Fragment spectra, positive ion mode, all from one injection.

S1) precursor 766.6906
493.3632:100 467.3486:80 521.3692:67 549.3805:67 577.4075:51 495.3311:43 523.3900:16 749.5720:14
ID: Ion formula C47H92NO6+; adduct and structure open. A better scan would help confirm this. Some main peaks are unassigned, so the spectrum may be mixed. tR 26.5 min.

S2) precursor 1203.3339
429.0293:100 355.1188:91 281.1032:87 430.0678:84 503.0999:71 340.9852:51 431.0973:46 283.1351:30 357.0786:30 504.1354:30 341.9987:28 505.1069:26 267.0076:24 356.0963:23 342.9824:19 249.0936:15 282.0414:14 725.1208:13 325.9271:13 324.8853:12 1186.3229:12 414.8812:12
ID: Reads as siloxane background ion. A better scan would help confirm this. Confidence 0.93. tR 25.8 min.

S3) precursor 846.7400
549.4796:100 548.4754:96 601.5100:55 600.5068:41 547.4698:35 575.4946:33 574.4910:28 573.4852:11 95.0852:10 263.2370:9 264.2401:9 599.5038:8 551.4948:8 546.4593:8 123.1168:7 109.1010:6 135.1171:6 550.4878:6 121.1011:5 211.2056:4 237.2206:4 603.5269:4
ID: Ion formula C53H98NO6+; adduct and structure open. What was isolated is the M+2 isotope of that ion. tR 26.7 min.

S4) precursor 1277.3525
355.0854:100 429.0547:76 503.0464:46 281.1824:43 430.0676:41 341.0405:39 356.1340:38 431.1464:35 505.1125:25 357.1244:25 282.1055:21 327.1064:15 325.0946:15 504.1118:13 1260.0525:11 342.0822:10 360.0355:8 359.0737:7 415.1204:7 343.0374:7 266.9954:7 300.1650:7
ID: Reads as siloxane background ion. A better scan would help confirm this. Confidence 0.93. tR 26.0 min.

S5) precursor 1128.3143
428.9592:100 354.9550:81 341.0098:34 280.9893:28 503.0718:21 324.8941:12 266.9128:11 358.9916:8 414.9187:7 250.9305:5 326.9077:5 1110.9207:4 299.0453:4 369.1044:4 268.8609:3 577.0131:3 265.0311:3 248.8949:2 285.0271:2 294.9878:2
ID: Reads as siloxane background ion. A better scan would help confirm this. Confidence 0.93. tR 25.5 min.

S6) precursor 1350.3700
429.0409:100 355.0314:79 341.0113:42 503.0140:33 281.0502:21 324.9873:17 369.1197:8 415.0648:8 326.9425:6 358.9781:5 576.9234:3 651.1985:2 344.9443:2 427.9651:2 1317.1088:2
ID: Reads as siloxane background ion. A better scan would help confirm this. Confidence 0.93. tR 26.3 min.

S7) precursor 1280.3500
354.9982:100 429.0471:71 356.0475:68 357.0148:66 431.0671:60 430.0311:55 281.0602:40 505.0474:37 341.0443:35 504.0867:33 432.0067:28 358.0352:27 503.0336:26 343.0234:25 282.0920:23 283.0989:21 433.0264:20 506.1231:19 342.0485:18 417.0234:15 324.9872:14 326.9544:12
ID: Reads as siloxane background ion. A better scan would help confirm this. Confidence 0.93. tR 26.0 min.

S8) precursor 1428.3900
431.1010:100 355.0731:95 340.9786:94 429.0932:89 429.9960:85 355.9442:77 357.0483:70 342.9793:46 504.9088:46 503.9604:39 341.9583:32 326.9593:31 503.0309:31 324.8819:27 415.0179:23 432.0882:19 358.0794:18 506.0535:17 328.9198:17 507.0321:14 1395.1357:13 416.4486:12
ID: Reads as siloxane background ion. A better scan would help confirm this. Confidence 0.93. tR 26.6 min.

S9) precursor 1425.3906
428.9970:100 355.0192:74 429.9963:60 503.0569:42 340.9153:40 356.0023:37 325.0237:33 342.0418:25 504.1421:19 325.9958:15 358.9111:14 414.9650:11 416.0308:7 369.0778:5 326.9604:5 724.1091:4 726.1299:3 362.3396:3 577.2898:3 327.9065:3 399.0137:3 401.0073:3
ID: Reads as siloxane background ion. A better scan would help confirm this. Confidence 0.93. tR 26.6 min.

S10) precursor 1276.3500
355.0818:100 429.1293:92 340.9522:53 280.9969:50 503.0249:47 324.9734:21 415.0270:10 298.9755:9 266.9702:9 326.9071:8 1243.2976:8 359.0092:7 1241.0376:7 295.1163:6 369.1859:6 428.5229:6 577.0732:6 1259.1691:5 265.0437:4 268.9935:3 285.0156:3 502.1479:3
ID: Reads as siloxane background ion. A better scan would help confirm this. Confidence 0.93. tR 26.2 min.

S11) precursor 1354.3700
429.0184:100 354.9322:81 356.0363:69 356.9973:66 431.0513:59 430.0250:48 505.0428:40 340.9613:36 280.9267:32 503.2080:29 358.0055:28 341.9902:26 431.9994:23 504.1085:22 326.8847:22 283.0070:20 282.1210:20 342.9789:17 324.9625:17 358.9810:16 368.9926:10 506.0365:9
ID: Reads as siloxane background ion. A better scan would help confirm this. Confidence 0.93. tR 26.3 min.

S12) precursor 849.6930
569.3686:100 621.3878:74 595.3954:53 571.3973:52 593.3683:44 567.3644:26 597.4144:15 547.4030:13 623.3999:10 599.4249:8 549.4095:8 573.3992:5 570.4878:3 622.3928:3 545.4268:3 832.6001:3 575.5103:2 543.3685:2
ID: Ion formula C53H94NaO6+; adduct and structure open. A better scan would help confirm this. tR 26.8 min.

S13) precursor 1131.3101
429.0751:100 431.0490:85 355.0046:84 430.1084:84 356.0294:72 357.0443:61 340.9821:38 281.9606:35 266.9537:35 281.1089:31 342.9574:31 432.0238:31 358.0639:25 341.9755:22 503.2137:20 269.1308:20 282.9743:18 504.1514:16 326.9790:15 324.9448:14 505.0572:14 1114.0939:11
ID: Reads as siloxane background ion. A better scan would help confirm this. Confidence 0.93. tR 25.5 min.

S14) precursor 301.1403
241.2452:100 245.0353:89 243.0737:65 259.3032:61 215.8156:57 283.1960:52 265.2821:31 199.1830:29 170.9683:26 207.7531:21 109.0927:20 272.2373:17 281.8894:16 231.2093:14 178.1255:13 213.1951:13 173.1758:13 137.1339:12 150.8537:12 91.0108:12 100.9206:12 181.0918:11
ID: Tentative composition C16H22NaO4+. A better scan would help confirm this. Some main peaks are unassigned, so the spectrum may be mixed. tR 25.5 min.

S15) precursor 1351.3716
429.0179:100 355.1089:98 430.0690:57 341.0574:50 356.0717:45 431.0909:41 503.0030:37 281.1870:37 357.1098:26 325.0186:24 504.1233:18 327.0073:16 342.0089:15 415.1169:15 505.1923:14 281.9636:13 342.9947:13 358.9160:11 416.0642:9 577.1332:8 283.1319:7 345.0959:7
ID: Reads as siloxane background ion. A better scan would help confirm this. Confidence 0.93. tR 26.3 min.

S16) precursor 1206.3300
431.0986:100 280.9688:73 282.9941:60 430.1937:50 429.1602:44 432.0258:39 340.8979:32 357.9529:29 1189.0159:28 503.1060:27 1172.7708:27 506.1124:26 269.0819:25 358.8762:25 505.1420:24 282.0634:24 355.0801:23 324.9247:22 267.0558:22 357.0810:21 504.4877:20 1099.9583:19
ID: Reads as siloxane background ion. A better scan would help confirm this. Confidence 0.93. tR 25.9 min.

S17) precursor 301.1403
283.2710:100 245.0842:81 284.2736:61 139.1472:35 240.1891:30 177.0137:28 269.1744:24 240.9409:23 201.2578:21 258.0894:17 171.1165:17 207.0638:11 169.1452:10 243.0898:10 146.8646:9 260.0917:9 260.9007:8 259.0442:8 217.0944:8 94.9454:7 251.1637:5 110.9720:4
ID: Tentative composition C16H22NaO4+. A better scan would help confirm this. Some main peaks are unassigned, so the spectrum may be mixed. tR 26.3 min.

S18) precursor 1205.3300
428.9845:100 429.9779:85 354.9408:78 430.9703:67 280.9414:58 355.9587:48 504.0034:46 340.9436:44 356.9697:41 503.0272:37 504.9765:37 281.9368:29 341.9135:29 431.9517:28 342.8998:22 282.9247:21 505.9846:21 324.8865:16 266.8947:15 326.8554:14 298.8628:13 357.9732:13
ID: Reads as siloxane background ion. A better scan would help confirm this. Confidence 0.93. tR 25.7 min.

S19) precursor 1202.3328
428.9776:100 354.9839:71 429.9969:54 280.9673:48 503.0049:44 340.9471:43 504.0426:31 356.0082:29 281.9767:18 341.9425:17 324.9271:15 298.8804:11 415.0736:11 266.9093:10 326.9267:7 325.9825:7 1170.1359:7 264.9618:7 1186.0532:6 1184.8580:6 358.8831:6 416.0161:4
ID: Reads as siloxane background ion. A better scan would help confirm this. Confidence 0.93. tR 25.7 min.

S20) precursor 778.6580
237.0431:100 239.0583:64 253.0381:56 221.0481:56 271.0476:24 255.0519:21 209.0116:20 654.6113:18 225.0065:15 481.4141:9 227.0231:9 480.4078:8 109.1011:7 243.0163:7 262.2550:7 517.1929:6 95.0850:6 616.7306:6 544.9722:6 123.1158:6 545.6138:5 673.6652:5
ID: Fragments with one fitting formula: 109.1011 C8H13+, 95.0850 C7H11+. tR 25.6 min.

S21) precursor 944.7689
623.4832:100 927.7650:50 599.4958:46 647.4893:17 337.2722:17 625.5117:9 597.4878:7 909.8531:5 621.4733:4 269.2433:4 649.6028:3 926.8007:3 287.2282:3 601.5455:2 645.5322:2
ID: Ion formula C61H102NO6+; adduct and structure open. A better scan would help confirm this. tR 26.4 min.

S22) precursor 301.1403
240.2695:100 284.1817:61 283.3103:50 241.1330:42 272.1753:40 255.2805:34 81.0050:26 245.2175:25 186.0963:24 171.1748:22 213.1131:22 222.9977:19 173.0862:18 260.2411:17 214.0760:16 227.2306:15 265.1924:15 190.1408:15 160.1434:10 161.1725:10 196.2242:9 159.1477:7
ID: Tentative composition C16H22NaO4+. A better scan would help confirm this. Some main peaks are unassigned, so the spectrum may be mixed. tR 25.9 min.

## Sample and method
Instrument: LTQ Velos ETD
Method: LC-MS/MS lipidomics positive mode
Run type: pooled QC
Title: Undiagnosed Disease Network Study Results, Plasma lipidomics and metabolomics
